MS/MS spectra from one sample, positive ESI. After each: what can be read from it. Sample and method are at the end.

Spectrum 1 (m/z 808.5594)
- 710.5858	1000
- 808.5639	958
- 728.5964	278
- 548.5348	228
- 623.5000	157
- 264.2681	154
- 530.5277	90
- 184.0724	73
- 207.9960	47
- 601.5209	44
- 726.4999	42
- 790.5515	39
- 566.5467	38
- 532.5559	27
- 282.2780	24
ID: Ion formula C42H82NO11S+; adduct and structure open. RT = 5.5 min

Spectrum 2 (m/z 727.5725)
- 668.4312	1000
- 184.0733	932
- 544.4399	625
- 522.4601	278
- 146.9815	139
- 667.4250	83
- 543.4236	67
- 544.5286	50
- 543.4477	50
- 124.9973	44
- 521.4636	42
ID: Ion formula probably C41H80N2O6P+. A better scan would help confirm this. Estimated probability 0.80. RT = 5.5 min.
Peaks: 124.9973: C4HN2O3+; 184.0733: C5H15NO4P+

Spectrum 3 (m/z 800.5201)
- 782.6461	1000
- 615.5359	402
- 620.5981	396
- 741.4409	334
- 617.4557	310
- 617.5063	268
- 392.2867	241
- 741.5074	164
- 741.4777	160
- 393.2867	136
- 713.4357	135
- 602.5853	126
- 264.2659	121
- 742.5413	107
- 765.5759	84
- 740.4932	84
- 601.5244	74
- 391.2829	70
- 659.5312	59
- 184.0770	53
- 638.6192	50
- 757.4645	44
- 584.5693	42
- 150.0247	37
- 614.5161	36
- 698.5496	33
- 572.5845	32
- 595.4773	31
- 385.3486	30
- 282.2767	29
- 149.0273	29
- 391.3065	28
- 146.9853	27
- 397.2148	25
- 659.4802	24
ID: Ion formula probably C44H76NNaO8P+. Estimated probability 0.77. RT = 5.6 min.
Peaks: 184.0770: C12H10NO+; 264.2659: C16H35NNa+; 713.4357: C39H65NNaO7P+•; 740.4932: C42H72NNaO6P+ (C2H4O2 lost); 741.4409: C41H67NaO8P+ (C3H9N lost); 741.4777: C42H71NaO7P+ (C2H5NO lost)

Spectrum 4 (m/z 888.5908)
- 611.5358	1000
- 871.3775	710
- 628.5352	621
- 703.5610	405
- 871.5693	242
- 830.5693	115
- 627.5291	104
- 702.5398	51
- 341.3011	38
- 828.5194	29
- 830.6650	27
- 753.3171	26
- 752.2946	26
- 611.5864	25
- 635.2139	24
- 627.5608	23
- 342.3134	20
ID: Ion C47H87NO12P+, likely [M+NH4]+ of C47H83O12P; structure open. A better scan would help confirm this. Estimated probability 0.75. RT = 5.6 min.
Peaks: 702.5398: C39H77NO7P+ (C8H10O5 lost); 703.5610: C40H80O7P+ (C7H7NO5 lost); 830.5693: C45H83O11P+•; 871.5693: C47H84O12P+ (NH3 lost)

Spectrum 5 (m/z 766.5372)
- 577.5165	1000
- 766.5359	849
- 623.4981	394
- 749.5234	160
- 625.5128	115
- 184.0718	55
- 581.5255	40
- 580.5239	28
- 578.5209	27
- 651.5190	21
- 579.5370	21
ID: Ion formula probably C43H77NO8P+. Estimated probability 0.65. RT = 5.6 min.
Peaks: 577.5165: C37H69O4+ (C6H8NO4P lost); 581.5255: C40H69O2+ (C3H8NO6P lost); 766.5359: C43H77NO8P+ (precursor)

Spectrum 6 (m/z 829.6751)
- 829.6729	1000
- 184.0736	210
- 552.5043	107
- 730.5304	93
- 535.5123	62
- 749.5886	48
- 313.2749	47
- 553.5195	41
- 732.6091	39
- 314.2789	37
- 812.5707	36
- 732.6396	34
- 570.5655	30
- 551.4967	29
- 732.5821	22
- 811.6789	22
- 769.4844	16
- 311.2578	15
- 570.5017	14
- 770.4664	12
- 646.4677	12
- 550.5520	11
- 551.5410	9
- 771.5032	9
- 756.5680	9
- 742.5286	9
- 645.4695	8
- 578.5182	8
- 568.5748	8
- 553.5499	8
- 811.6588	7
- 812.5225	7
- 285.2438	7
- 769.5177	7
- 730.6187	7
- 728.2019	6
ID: Ion formula probably C47H94N2O7P+. Estimated probability 0.59. RT = 5.6 min.
Peaks: 184.0736: C5H15NO4P+; 311.2578: C19H35O3+; 550.5520: C36H72NO2+; 570.5017: C34H69NO3P+; 732.6396: C46H87NO3P+ (CH7NO4 lost); 829.6729: C47H94N2O7P+ (precursor)

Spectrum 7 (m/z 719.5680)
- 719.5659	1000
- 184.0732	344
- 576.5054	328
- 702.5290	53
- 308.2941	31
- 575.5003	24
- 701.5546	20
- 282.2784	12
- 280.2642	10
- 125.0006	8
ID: Ion formula probably C39H80N2O7P+. RT = 5.7 min

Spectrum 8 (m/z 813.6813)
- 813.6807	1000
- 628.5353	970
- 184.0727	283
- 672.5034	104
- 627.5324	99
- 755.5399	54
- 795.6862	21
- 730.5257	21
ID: Ion formula probably C47H94N2O6P+. RT = 5.7 min

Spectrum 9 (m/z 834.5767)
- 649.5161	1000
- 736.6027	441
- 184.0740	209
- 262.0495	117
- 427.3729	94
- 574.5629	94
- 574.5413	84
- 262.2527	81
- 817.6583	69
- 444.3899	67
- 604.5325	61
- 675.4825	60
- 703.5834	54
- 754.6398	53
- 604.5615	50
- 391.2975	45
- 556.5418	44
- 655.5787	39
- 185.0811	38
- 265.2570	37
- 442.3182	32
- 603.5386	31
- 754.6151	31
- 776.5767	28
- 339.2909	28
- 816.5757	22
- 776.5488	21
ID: Likely the lipid SHexCer 38:2;O2 (C44H83NO11S, [M+H]+). Estimated probability 0.71. RT = 5.7 min.
Peaks: 184.0740: C9H12O4+•; 262.2527: C18H32N+; 391.2975: C28H39O+; 444.3899: C26H54NO2S+; 649.5161: C43H69O4+ (CH15NO7S lost); 675.4825: C37H71O8S+ (C7H13NO3 lost)

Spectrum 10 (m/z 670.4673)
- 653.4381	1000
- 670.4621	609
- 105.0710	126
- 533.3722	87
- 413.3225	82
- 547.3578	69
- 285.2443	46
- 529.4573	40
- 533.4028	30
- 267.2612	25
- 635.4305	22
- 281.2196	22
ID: Ion C40H64NO7+, likely [M+NH4]+ of C40H60O7; structure open. Estimated probability 0.74. RT = 5.7 min.
Peaks: 105.0710: C8H9+; 653.4381: C40H61O7+ (NH3 lost); 670.4621: C40H64NO7+ (precursor)
Possible structures for C40H60O7 [M+NH4]+ (probability): CCCCCCCCCCCCCCCCCC(=O)OCC(O)C1OC(c2ccc(C)cc2)OC2COC(c3ccc(C)cc3)OC21: 30%; CCCCCCCCCCCCCCCCCC(=O)OCC(O)C1OC(c2ccc(C)c(C)c2)OC2COC(c3ccccc3)OC21 (in silico): 3%; CCCCCCCCCCCCCCCC(=O)OCC(O)C1OC(c2ccc(CC)cc2)OC2COC(c3ccc(CC)cc3)OC21 (in silico): 3%; not listed: 64%

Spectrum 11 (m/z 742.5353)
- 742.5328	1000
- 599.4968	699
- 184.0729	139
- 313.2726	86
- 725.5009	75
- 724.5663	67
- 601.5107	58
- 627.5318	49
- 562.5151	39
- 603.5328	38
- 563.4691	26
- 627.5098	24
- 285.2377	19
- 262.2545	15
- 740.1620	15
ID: Ion formula probably C41H77NO8P+. Estimated probability 0.89. RT = 5.7 min.
Peaks: 184.0729: C5H15NO4P+; 313.2726: C19H37O3+; 603.5328: C39H71O4+ (C2H6NO4P lost); 742.5328: C41H77NO8P+ (precursor)

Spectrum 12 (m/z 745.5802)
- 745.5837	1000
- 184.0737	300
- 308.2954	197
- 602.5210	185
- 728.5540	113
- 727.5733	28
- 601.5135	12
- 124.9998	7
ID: Ion formula C41H82N2O7P+; adduct and structure open. A better scan would help confirm this. Estimated probability 0.92. RT = 5.8 min.
Peaks: 184.0737: C5H15NO4P+; 308.2954: C20H38NO+; 727.5733: C41H80N2O6P+ (H2O lost); 728.5540: C41H79NO7P+ (NH3 lost); 745.5837: C41H82N2O7P+ (precursor)

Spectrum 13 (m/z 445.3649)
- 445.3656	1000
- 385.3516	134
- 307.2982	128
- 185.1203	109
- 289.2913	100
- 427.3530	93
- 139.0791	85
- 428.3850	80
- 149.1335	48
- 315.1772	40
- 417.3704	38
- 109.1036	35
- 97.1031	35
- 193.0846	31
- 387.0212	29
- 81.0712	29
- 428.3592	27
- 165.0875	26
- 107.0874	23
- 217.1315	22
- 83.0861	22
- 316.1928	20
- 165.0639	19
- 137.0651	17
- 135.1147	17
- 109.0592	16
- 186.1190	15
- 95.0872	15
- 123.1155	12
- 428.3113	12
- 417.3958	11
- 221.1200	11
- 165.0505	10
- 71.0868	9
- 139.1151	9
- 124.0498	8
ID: Ion formula probably C29H49O3+. RT = 5.8 min

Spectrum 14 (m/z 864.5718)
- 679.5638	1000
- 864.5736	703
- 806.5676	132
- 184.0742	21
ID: Ion formula probably C48H83NO10P+. RT = 5.9 min

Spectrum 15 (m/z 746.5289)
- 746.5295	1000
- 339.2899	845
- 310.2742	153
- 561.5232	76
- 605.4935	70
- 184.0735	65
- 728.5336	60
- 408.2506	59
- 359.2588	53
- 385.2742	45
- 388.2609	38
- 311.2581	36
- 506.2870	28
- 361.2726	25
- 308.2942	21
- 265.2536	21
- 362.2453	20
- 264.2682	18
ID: A weak lead: PS O-34:2, C40H76NO9P, [M+H]+. Estimated probability 0.55. RT = 5.9 min.
Peaks: 184.0735: C5H15NO4P+; 310.2742: C19H36NO2+; 311.2581: C19H35O3+; 339.2899: C21H39O3+; 359.2588: C23H35O3+; 385.2742: C25H37O3+; 561.5232: C37H69O3+ (C3H8NO6P lost); 746.5295: C40H77NO9P+ (precursor)

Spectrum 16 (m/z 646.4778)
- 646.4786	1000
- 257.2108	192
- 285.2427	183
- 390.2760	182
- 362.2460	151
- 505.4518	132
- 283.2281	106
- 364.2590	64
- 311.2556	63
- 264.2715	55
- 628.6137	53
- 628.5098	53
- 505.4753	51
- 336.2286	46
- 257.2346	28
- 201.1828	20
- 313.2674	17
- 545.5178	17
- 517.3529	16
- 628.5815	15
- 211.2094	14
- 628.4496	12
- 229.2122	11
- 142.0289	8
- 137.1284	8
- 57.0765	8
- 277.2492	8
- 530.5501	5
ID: A weak lead: PE O-30:2, C35H68NO7P, [M+H]+. Estimated probability 0.52. RT = 6.0 min.
Peaks: 257.2108: C15H29O3+; 283.2281: C17H31O3+; 285.2427: C17H33O3+; 336.2286: C16H35NO4P+; 362.2460: C18H37NO4P+; 364.2590: C18H39NO4P+; 390.2760: C20H41NO4P+; 505.4753: C30H66O3P+ (C5H3NO4 lost); 646.4786: C35H69NO7P+ (precursor)

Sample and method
Sample origin: Mus musculus
Health: control
Genotype: db/m
Material: sciatic nerve
Enos background: +/+
Data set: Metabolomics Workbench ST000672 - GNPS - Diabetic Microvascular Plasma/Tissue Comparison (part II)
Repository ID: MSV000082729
